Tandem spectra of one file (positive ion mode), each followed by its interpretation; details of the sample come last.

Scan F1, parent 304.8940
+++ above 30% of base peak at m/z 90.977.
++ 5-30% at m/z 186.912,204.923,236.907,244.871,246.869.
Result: Likely inorganic or metal-containing ion. Elutes at 14 s.

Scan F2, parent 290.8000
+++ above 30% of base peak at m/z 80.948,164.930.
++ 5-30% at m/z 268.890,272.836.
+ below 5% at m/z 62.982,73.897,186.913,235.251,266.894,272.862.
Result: Likely inorganic or metal-containing ion. Elutes at 24 s.

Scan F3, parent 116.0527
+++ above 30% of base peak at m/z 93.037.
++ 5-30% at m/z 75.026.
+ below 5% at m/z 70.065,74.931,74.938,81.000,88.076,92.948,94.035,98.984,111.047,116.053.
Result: Reads as aluminium adduct ion (AlC3H9N2O+). Elutes at 25 s.

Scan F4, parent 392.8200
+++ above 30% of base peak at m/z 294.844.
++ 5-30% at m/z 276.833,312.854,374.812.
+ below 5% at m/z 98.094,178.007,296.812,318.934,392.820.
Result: Likely inorganic or metal-containing ion. Elutes at 25 s.

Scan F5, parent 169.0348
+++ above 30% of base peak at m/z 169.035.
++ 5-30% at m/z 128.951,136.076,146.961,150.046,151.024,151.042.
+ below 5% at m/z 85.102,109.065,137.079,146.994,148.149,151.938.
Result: Mass differences fit H2O to 151.024. No formula scored well. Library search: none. Elutes at 26 s.

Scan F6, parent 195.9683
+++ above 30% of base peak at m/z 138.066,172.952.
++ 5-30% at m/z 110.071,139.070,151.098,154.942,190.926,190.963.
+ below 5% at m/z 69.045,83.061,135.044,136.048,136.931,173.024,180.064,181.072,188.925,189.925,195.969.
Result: No formula scored well. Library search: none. Elutes at 28 s.

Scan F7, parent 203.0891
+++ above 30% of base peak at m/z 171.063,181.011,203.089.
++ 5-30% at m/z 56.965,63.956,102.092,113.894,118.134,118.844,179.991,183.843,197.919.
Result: Mass differences fit CH4O to 171.063. No formula scored well. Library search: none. Elutes at 28 s.

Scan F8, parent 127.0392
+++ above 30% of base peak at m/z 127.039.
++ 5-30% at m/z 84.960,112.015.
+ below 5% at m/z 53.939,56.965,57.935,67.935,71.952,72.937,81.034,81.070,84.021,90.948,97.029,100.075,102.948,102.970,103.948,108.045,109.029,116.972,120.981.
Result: Ion formula probably C6H7O3+. Elutes at 29 s.

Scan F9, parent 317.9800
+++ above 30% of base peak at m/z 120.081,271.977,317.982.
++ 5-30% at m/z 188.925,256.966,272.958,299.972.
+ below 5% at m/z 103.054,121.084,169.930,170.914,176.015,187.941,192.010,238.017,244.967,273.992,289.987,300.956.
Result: Likely inorganic or metal-containing ion. Elutes at 31 s.

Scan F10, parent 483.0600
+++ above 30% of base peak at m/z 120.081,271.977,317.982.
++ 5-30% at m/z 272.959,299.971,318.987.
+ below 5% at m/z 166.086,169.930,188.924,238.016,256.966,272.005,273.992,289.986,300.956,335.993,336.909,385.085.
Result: Likely inorganic or metal-containing ion. Elutes at 31 s.

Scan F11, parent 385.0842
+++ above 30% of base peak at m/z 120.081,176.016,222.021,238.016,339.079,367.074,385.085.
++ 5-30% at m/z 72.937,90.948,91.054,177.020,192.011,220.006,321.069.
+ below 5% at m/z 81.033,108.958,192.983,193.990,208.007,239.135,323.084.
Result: Mass differences fit H2O to 367.074, CH2O2 to 339.079, CH2O2 + H2O to 321.069. No formula scored well. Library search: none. Elutes at 31 s.

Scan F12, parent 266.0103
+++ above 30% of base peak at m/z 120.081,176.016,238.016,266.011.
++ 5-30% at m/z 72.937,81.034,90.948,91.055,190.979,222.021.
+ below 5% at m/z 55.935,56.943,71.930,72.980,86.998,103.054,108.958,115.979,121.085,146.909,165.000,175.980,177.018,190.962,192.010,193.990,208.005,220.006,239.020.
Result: Reads as iron adduct ion (FeC10H12NO4+). Elutes at 32 s.

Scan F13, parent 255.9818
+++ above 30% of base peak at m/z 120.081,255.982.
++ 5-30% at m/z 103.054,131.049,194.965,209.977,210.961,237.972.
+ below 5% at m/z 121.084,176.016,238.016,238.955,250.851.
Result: Mass differences fit CH2O2 to 209.977. No formula scored well. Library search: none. Elutes at 33 s.

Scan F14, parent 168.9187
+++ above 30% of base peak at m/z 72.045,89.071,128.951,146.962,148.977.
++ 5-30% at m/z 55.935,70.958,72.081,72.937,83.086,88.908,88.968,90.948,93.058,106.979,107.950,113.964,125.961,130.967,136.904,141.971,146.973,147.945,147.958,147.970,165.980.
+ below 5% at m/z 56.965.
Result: Likely inorganic or metal-containing ion. Elutes at 39 s.

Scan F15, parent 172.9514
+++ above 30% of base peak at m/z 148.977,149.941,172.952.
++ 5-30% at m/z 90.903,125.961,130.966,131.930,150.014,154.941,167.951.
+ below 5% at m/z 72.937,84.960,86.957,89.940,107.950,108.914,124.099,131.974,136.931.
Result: Likely inorganic or metal-containing ion. Elutes at 52 s.

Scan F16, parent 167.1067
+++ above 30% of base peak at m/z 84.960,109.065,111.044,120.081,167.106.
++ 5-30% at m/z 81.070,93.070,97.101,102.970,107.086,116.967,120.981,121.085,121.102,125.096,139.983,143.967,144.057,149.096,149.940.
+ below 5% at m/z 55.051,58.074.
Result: Mass differences fit H2O to 149.096, C2H2O to 125.096, C4H8 to 111.044, C2H4O2 to 107.086. No formula scored well. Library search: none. Elutes at 62 s.

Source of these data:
Instrument: Q Exactive
Run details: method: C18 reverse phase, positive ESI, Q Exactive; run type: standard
Study: ONR Primary Bile acids
MassIVE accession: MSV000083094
